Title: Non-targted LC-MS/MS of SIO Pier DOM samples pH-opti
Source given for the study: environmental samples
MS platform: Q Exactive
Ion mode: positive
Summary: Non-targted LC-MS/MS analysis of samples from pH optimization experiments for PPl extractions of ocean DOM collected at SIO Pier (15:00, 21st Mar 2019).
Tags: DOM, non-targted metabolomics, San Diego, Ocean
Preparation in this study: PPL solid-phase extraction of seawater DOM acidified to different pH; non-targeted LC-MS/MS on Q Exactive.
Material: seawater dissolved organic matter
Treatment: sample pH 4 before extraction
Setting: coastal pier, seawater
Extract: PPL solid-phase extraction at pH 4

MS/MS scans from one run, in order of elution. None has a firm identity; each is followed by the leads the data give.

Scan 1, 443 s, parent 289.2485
81.0699  79 "C6H9+"; 93.0702  50 "C7H9+"
95.0856  88 "C7H11+"; 105.0702  51 "C8H9+"
107.0854  63 "C8H11+"; 109.0649  98 "C7H9O+"
109.1012  65 "C8H13+"; 119.0851  70 "C9H11+"
121.1009  68 "C9H13+"; 133.1016  62 "C10H13+"
135.0805  60 "C9H11O+"; 145.1010  67 "C11H13+"
147.1175  45 "C11H15+"; 149.0959  77 "C10H13O+"
157.1017  52 "C12H13+"; 159.1167  63
163.1488  48 "C12H19+"; 171.1168  77
173.0968  54; 173.1335  56
180.1750  92 "C12H22N+"; 183.1176  43
185.1325  73; 187.1115  73
197.1332  47; 211.1494  47
213.1279  66; 226.1800  999 "C13H24NO2+"
229.1587  139; 231.1390  45
243.1740  82; 244.1906  70 "C13H26NO3+"
248.1629  93; 253.1588  54
271.1360  72; 271.1705  176
What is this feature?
Best ion formula, uncertain: C15H33N2O3+.

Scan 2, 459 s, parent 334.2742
81.0699  12; 91.0542  333 "C7H7+"
93.0698  10; 95.0490  8
95.0857  11; 105.0697  8
107.0853  8; 109.1011  7
119.0854  15 "C9H11+"; 121.1010  9
131.0854  8; 133.1011  11
135.1165  8; 143.0854  8
157.1014  9; 163.1117  7
242.2115  238 "C14H28NO2+"; 247.1693  10
257.1537  12; 270.1574  10
270.1890  8; 271.1688  9
275.1640  13; 288.1680  11
288.2025  10; 293.1391  8
293.1743  24; 298.1848  10
299.1653  14; 316.1602  18
316.1950  23; 317.1757  20
334.2739  999 "precursor"
Annotation?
Ion C21H36NO2+, likely [M]+ of C21H36NO2; structure open.
Candidates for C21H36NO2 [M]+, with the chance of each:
  C[N+](C)(CCCCCCCCCCCC(=O)O)Cc1ccccc1 (in silico) (0.19)
  benzyl-(2-decoxy-2-oxoethyl)-dimethylazanium, CCCCCCCCCCOC(=O)C[N+](C)(C)Cc1ccccc1 (0.05)
  not listed (0.76)

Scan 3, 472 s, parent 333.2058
81.0699  195 "C6H9+"; 85.0648  191 "C5H9O+"
93.0701  138 "C7H9+"; 95.0855  167 "C7H11+"
105.0702  133 "C8H9+"; 107.0853  199 "C8H11+"
109.1011  304 "C8H13+"; 119.0853  184 "C9H11+"
121.1010  176 "C9H13+"; 123.0807  129 "C8H11O+"
131.0861  116 "C10H11+"; 133.1011  205 "C10H13+"
135.0804  151 "C9H11O+"; 145.1012  196 "C11H13+"
149.0967  144 "C10H13O+"; 157.1018  142 "C12H13+"
159.1176  138 "C12H15+"; 161.0966  150 "C11H13O+"
171.1166  186 "C13H15+"; 173.1331  118 "C13H17+"
177.0909  120 "C11H13O2+"; 185.1334  112
199.1126  126 "C14H15O+"; 199.1491  133
227.1436  134 "C16H19O+"; 231.1386  125 "C15H19O2+"
241.1597  113; 269.1542  285 "C18H21O2+"
269.1909  135; 287.1653  325
287.2010  144 "C19H27O2+"; 297.1492  166
297.1860  302; 315.1602  350
315.1964  357; 333.2058  999 "precursor"
Best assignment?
Composition C20H29O4+; not identified further.

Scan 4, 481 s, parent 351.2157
81.0701  97 "C6H9+"; 83.0492  70 "C5H7O+"
93.0699  91 "C7H9+"; 95.0857  135 "C7H11+"
105.0698  87 "C8H9+"; 107.0852  111 "C8H11+"
109.0648  66 "C7H9O+"; 109.1013  138 "C8H13+"
111.0806  61 "C7H11O+"; 119.0856  94 "C9H11+"
121.1013  152 "C9H13+"; 123.1165  65 "C9H15+"
133.1011  82 "C10H13+"; 135.0805  76 "C9H11O+"
135.1167  63 "C10H15+"; 145.1009  91 "C11H13+"
147.1167  70 "C11H15+"; 149.0959  63 "C10H13O+"
159.1165  108 "C12H15+"; 171.1167  75 "C13H15+"
173.1327  74 "C13H17+"; 201.1273  72 "C14H17O+"
245.1547  64; 259.1693  73 "C17H23O2+"
269.1892  66 "C19H25O+"; 273.1850  63 "C18H25O2+"
287.1643  119 "C18H23O3+"; 287.2003  145 "C19H27O2+"
293.1720  358; 297.1849  104 "C20H25O2+"
305.1754  81 "C18H25O4+"; 315.1584  99
315.1959  184 "C20H27O3+"; 333.1691  164
333.2063  181 "C20H29O4+"; 351.2151  999 "precursor"
Best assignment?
Ion C20H31O5+, likely [M+H]+ of C20H30O5; structure open.

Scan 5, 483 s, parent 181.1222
79.0542  22 "C6H7+"; 81.0701  42 "C6H9+"
83.0492  32 "C5H7O+"; 93.0699  82 "C7H9+"
95.0854  86 "C7H11+"; 97.0648  29 "C6H9O+"
97.9912  97; 98.9840  54
98.9943  19; 105.0701  20 "C8H9+"
107.0855  147 "C8H11+"; 109.0647  23 "C7H9O+"
109.1009  27 "C8H13+"; 111.0440  323 "C6H7O2+"
111.0804  25 "C7H11O+"; 111.9684  20
116.0019  61; 117.0700  22 "C9H9+"
121.0646  23 "C8H9O+"; 121.1010  103 "C9H13+"
123.0806  49 "C8H11O+"; 125.0596  123 "C7H9O2+"
135.0805  81 "C9H11O+"; 135.1167  205 "C10H15+"
137.0779  78; 139.0177  27
139.0750  30 "C8H11O2+"; 139.9878  17
145.1011  118 "C11H13+"; 146.0833  55
153.1269  24 "C10H17O+"; 158.0245  18
160.0936  23; 163.1115  192 "C11H15O+"
176.0600  18; 181.1221  999 "precursor"
Best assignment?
Ion C11H17O2+, likely [M+H]+ of C11H16O2; structure open.

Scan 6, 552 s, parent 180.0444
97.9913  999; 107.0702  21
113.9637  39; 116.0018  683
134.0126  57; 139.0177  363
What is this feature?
Reads as calcium adduct ion (CaC6H10N3O+).

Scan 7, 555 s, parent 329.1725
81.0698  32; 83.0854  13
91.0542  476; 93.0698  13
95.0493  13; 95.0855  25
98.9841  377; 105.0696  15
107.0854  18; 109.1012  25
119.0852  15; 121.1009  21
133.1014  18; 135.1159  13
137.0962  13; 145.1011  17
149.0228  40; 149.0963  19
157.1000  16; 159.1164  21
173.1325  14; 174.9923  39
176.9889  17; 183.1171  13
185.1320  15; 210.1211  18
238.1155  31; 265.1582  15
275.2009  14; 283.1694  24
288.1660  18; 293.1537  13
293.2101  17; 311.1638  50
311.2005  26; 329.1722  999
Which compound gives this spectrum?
Formula candidates: C13H30O7P+ 0.60; C18H26NaO4+ 0.10. The first would be C13H29O7P as [M+H]+. Under C13H30O7P+: main product ions: 159.1164 C12H15+, 121.1009 C9H13+, 109.1012 C8H13+, 98.9841 H4O4P+, 95.0855 C7H11+, 91.0542 C7H7+, 81.0698 C6H9+.

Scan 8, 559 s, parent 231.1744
81.0701  152 "C6H9+"; 91.0543  150 "C7H7+"
93.0701  116 "C7H9+"; 95.0853  109 "C7H11+"
97.1009  63 "C7H13+"; 105.0699  230 "C8H9+"
107.0856  133 "C8H11+"; 109.0648  69 "C7H9O+"
117.0700  65 "C9H9+"; 119.0854  100 "C9H11+"
121.1013  125 "C9H13+"; 129.0695  71 "C10H9+"
131.0854  186 "C10H11+"; 133.1011  346 "C10H13+"
135.0792  59; 143.0856  94 "C11H11+"
145.1016  178 "C11H13+"; 147.0801  67 "C10H11O+"
147.1170  270 "C11H15+"; 157.1013  189 "C12H13+"
159.1174  67 "C12H15+"; 160.0781  60
160.7967  61; 161.0971  75
171.1167  385 "C13H15+"; 176.0880  83
185.1330  179 "C14H17+"; 187.1485  114 "C14H19+"
188.0519  130; 189.1273  139 "C13H17O+"
195.1171  144; 198.9584  190
203.1434  60 "C14H19O+"; 213.1273  999
213.1629  531 "C16H21+"; 231.1739  940 "precursor"
Which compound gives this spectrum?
Composition C16H23O+; not identified further.

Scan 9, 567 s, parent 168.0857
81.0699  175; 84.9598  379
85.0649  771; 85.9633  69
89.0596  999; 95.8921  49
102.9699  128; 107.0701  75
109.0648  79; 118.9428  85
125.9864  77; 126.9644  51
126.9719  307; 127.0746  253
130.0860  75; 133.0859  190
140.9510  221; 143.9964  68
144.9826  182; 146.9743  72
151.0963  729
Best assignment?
Low-mass fragments fit 130.0860 C6H12NO2+, 107.0701 C4H11O3+, 89.0596 C4H9O2+, 81.0699 C6H9+. Often a marker: 89.0596 (polyethylene glycol unit); isomers are possible.

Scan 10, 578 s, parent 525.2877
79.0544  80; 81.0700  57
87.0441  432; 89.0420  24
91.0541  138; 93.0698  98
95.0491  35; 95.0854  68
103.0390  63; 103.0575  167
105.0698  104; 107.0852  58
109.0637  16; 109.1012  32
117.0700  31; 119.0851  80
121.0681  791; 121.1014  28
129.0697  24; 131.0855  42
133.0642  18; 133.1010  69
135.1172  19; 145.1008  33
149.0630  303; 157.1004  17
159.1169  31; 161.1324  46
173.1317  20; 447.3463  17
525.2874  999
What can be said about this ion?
Formula candidates: C28H45O7S+ 0.85. The first would be C28H44O7S as [M+H]+. Under C28H45O7S+: peaks explained: 161.1324 C12H17+, 149.0630 C6H13O2S+, 145.1008 C11H13+, 133.1010 C10H13+, 131.0855 C10H11+, 121.0681 C5H13OS+, 119.0851 C9H11+, 109.1012 C8H13+, 107.0852 C8H11+, 105.0698 C8H9+, 103.0575 C5H11S+, 103.0390 C4H7O3+, 95.0854 C7H11+, 95.0491 C6H7O+, 93.0698 C7H9+, 91.0541 C7H7+, 87.0441 C4H7O2+, 81.0700 C6H9+, 79.0544 C6H7+.

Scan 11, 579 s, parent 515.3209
81.0700  129 "C6H9+"; 83.0494  60 "C5H7O+"
93.0698  128 "C7H9+"; 95.0491  130 "C6H7O+"
95.0860  86 "C7H11+"; 105.0704  63 "C8H9+"
107.0856  126 "C8H11+"; 109.0649  99 "C7H9O+"
109.1011  999 "C8H13+"; 119.0857  57 "C9H11+"
121.1014  63 "C9H13+"; 123.1172  93 "C9H15+"
127.0760  81 "C7H11O2+"; 133.1012  47 "C10H13+"
135.0807  64 "C9H11O+"; 135.1173  50 "C10H15+"
145.1014  95 "C11H13+"; 147.1169  64 "C11H15+"
151.1116  119 "C10H15O+"; 155.0702  143 "C8H11O3+"
159.1175  83 "C12H15+"; 177.1280  60 "C12H17O+"
177.1645  74 "C13H21+"; 183.1165  49 "C14H15+"
187.1126  56 "C13H15O+"; 193.1589  146 "C13H21O+"
201.1279  50 "C14H17O+"; 203.1081  49
205.1229  59 "C13H17O2+"; 221.1179  55 "C13H17O3+"
229.1227  66 "C15H17O2+"; 247.1331  50 "C15H19O3+"
285.1863  81; 303.1955  139
411.2392  74; 479.2971  55
Annotation?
Ion C27H47O9+, likely [M+H]+ of C27H46O9; structure open. Another ion of the same compound would help confirm this.

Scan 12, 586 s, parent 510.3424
86.0965  59 "C5H12N+"; 104.1069  999 "C5H14NO+"
107.0855  26; 132.1018  205 "C6H14NO2+"
412.2204  25; 510.3424  932 "precursor"
Best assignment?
[M+H]+ of C28H47NO7; probably LDGCC 18:4, CCC=CCC=CCC=CCC=CCCCCC(=O)OCC(O)COC(OCC[N+](C)(C)C)C(=O)[O-] or a near isomer. Class: Fatty Acyls.
Candidates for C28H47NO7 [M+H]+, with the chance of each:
  LDGCC 18:4, CCC=CCC=CCC=CCC=CCCCCC(=O)OCC(O)COC(OCC[N+](C)(C)C)C(=O)[O-] (0.78)
  not listed (0.22)

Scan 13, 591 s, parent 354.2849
81.0699  31; 85.1015  29
87.0441  105 "C4H7O2+"; 93.0700  20
95.0854  49 "C7H11+"; 103.0753  999 "C5H11O2+"
107.0854  27; 109.1011  58 "C8H13+"
119.0858  21; 121.1011  41 "C9H13+"
123.1162  30; 129.0705  20
133.1006  36; 147.0799  22
159.1171  26; 163.1326  33
166.9597  70; 173.1314  34
260.1736  26; 273.2211  51
295.1692  23; 301.2155  43
313.0559  99; 313.1776  283
313.2110  37; 319.2271  61
Identity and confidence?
Best ion formula, uncertain: C17H40NO6+. The call may need more than this one scan.
Candidates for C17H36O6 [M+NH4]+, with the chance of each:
  CCOCC(C)OCC(C)OCC(C)OCC(C)OCC(C)O (0.09)
  CCOC(C)COC(C)COC(C)COC(C)COC(C)CO (0.03)
  not listed (0.88)

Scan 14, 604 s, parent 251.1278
149.0233  999 "C8H5O3+"; 177.0545  177 "C10H9O3+"
233.1536  131
Which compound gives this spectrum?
Ion C14H19O4+, likely [M+H]+ of C14H18O4; structure open. Class: Benzene and substituted derivatives.
Candidates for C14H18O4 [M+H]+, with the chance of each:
  2-O-butyl 1-O-ethyl benzene-1,2-dicarboxylate, CCCCOC(=O)c1ccccc1C(=O)OCC (0.30)
  1-O-ethyl 2-O-(2-methylpropyl) benzene-1,2-dicarboxylate, CCOC(=O)c1ccccc1C(=O)OCC(C)C (0.04)
  not listed (0.66)

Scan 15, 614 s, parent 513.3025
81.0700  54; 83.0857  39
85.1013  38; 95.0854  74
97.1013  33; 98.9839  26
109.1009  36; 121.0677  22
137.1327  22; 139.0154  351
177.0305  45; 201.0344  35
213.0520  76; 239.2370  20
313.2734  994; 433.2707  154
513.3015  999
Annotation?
Low-mass fragments fit 95.0854 C7H11+, 81.0700 C6H9+.

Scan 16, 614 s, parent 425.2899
81.0701  277 "C6H9+"; 83.0493  300 "C5H7O+"
83.0855  126 "C6H11+"; 85.0649  117 "C5H9O+"
93.0698  311 "C7H9+"; 95.0490  283 "C6H7O+"
95.0857  227 "C7H11+"; 105.0699  176 "C8H9+"
107.0855  260 "C8H11+"; 109.0649  175 "C7H9O+"
109.1012  999 "C8H13+"; 119.0856  164 "C9H11+"
121.0651  116 "C8H9O+"; 121.1011  252 "C9H13+"
123.1165  222 "C9H15+"; 133.1011  162 "C10H13+"
135.1169  290 "C10H15+"; 137.0964  111 "C9H13O+"
145.1009  142 "C11H13+"; 147.0810  105 "C10H11O+"
147.1168  146 "C11H15+"; 151.1121  144 "C10H15O+"
155.0703  264 "C8H11O3+"; 159.1166  344 "C12H15+"
161.0968  111 "C11H13O+"; 169.1014  119 "C13H13+"
171.1171  110 "C13H15+"; 177.1272  101 "C12H17O+"
183.1172  103 "C14H15+"; 193.1587  177 "C13H21O+"
195.1376  127 "C12H19O2+"; 205.1232  133 "C13H17O2+"
321.2049  446 "C19H29O4+"; 389.2701  488
407.2182  144; 407.2864  122
What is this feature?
Ion C24H41O6+, likely [M+H]+ of C24H40O6; structure open.
